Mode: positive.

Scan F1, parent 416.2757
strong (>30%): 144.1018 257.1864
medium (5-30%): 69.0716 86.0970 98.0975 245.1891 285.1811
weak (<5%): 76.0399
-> Assigned ions: 285.1811 C14H25N2O4+, 257.1864 C13H25N2O3+, 144.1018 C7H14NO2+, 98.0975 C6H12N+. Ion formula probably C20H38N3O6+. Estimated probability 0.69. Retention time: 779 s.

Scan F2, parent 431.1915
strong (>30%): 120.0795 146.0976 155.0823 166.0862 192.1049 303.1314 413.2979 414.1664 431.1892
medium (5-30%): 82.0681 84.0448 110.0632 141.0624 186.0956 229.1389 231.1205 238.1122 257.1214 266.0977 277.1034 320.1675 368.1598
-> Precursor loses NH3 to 414.1664. Fragments with one fitting formula: 146.0976 C10H12N+, 84.0448 C4H6NO+. Retention time: 776 s.

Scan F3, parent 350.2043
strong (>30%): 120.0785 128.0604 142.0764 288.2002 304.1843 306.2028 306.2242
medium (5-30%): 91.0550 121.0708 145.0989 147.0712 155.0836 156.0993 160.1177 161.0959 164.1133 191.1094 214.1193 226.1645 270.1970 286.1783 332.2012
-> Ion formula probably C20H29O5+. The selected precursor is its M+1 isotope peak. Retention time: 782 s.

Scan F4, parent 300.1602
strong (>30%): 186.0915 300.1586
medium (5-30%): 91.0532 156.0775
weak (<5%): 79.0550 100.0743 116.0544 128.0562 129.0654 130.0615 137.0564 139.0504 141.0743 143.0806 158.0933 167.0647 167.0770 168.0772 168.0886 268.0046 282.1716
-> Peaks explained: 186.0915 C12H12NO+, 91.0532 C7H7+, 79.0550 C6H7+. Ion formula probably C18H22NO3+. Estimated probability 0.51. Retention time: 780 s.

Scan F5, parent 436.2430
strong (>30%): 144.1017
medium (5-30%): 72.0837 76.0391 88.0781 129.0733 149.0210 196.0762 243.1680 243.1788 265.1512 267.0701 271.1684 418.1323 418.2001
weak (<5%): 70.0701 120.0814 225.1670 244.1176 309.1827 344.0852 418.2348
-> Ion formula probably C22H34N3O6+. Estimated probability 0.65. Retention time: 782 s.

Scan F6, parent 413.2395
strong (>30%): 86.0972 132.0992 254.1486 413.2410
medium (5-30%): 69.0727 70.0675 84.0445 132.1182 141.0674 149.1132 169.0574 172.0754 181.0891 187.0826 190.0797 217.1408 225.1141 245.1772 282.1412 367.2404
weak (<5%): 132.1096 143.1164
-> Ion formula probably C19H33N4O6+. Estimated probability 0.57. Retention time: 776 s.
Ranked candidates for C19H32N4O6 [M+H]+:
8% CCC(C)C(NC(=O)C(NC(=O)CNC(=O)C1CCC(=O)N1)C(C)CC)C(=O)O (in silico)
4% CCC(C)C(NC(=O)CNC(=O)C1CCC(=O)N1)C(=O)NC(CC(C)C)C(=O)O (in silico)
88% not listed

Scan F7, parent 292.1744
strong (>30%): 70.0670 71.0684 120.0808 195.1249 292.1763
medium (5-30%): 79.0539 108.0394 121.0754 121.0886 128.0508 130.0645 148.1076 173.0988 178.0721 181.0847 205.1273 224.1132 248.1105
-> Precursor loses C5H8 to 224.1132. Fragments with one fitting formula: 148.1076 C5H14N3O2+, 120.0808 C8H10N+, 79.0539 C6H7+. Retention time: 781 s.

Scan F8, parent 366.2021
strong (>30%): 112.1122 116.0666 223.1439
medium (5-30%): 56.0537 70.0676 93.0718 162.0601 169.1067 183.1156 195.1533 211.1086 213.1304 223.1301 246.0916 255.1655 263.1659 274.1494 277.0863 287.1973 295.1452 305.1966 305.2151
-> Peaks explained: 223.1439 C12H19N2O2+, 112.1122 C7H14N+. Ion formula probably C18H28N3O5+. Estimated probability 0.50. Retention time: 778 s.
Ranked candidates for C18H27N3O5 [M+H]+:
5% CCC(C)(C)CC(NC(=O)Oc1cc[nH]c1)C(=O)NC1C(=O)COC1C
3% C#CC1CCOC1C(=O)NCCCCC(N)C(=O)N1CCCC1C(=O)O (in silico)
3% CC1CC(C)(C)CC2(C1)NC(=O)N(CC(=O)OCC(=O)NC1CC1)C2=O
89% not listed

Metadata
Source given for the study: vinegar
Instrument: Agilent 5977B,  TripleTOF5600
Material: commercial vinegar
Data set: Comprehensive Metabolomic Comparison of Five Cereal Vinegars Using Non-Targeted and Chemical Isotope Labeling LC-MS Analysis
